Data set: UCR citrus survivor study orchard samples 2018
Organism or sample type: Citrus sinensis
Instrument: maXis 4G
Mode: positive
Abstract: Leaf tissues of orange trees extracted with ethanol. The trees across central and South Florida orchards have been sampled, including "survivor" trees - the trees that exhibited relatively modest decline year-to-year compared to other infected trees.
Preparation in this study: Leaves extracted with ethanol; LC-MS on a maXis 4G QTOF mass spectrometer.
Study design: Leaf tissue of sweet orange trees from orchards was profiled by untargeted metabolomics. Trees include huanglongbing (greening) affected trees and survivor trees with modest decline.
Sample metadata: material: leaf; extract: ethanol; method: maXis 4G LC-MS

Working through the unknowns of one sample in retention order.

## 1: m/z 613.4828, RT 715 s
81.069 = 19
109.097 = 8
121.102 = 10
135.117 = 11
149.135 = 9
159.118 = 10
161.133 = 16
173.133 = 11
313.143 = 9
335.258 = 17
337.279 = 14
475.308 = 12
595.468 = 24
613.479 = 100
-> Peaks explained: 335.258 C21H35O3+, 161.133 C12H17+, 135.117 C10H15+, 81.069 C6H9+. The ion is C39H65O5+.

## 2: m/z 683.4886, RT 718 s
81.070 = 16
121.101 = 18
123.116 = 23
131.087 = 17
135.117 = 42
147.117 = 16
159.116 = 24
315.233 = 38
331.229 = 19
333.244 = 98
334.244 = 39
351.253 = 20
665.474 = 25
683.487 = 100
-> Main product ions: 159.116 C12H15+, 135.117 C10H15+, 123.116 C9H15+. Best ion formula, uncertain: C42H67O7+.

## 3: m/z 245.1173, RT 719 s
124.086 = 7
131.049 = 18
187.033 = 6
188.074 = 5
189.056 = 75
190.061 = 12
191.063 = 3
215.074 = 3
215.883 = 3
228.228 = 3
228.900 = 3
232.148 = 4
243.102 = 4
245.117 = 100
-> The ion is C15H17O3+.

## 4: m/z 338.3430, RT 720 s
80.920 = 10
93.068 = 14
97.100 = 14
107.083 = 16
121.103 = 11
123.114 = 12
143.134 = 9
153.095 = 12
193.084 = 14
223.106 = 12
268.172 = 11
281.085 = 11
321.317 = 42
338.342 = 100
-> Best ion formula, uncertain: C22H44NO+. This scan alone may not settle the call.

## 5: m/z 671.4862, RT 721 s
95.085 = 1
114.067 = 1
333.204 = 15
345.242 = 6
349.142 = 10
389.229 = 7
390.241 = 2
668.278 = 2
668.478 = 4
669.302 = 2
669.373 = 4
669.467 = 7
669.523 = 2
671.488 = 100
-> Ranked ion formulas (unconfirmed): C39H68NaO7+, score 0.18.

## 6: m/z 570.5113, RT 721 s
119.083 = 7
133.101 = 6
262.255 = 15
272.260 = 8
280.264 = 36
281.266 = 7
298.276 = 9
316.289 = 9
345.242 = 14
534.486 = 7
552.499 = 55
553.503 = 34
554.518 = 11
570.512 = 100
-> Losses from the precursor: H2O to 552.499. Small ions: 133.101 C10H13+.

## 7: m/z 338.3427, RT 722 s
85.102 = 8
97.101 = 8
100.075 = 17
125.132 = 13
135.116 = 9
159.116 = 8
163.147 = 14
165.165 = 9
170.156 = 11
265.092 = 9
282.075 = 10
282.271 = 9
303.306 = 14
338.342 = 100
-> Losses from the precursor: H2O + NH3 to 303.306. Best ion formula, uncertain: C22H44NO+. This scan alone may not settle the call.

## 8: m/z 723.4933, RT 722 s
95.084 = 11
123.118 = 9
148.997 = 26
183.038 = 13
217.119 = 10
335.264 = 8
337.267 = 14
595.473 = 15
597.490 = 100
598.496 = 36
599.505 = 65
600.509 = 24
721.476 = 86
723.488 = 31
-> Best ion formula, uncertain: C41H72O8P+. This scan alone may not settle the call.

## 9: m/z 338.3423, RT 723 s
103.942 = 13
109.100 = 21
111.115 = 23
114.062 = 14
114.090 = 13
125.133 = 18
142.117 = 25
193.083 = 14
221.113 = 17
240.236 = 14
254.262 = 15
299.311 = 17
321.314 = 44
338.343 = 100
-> Fragments: 321.314 C22H41O+, 125.133 C9H17+, 109.100 C8H13+. Best ion formula, uncertain: C22H44NO+.

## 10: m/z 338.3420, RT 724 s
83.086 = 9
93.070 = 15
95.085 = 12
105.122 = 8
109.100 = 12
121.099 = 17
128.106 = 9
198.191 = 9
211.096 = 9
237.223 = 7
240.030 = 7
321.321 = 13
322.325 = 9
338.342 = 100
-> Best ion formula, uncertain: C22H44NO+. This scan alone may not settle the call.

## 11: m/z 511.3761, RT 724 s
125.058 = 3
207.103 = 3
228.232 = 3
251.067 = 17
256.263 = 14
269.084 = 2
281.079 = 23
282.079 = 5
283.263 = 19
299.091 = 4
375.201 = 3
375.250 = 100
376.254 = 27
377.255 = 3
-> Peaks explained: 375.250 C21H36NaO4+, 283.263 C18H35O2+. Best ion formula, uncertain: C31H52NaO4+. (p = 0.66)

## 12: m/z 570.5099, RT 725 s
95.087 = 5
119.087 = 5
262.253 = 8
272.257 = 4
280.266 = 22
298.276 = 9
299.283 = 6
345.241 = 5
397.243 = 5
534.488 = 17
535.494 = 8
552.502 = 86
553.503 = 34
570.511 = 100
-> Losses from the precursor: 2 H2O to 534.488. The ion is C34H68NO5+. This scan alone may not settle the call.

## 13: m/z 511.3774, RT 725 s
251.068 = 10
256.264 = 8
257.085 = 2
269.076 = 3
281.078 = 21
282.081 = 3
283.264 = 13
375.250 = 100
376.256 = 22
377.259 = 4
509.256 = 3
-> Best ion formula, uncertain: C31H52NaO4+. (p = 0.66)

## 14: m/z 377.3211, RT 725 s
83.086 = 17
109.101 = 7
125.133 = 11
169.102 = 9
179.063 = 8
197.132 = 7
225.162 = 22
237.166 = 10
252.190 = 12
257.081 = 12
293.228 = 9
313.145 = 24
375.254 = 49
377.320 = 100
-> Best ion formula, uncertain: C28H41+. This scan alone may not settle the call.

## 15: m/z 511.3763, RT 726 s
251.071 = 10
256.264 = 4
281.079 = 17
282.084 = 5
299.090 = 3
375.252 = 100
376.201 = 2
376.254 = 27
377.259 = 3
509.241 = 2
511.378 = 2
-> Best ion formula, uncertain: C31H52NaO4+. (p = 0.66)
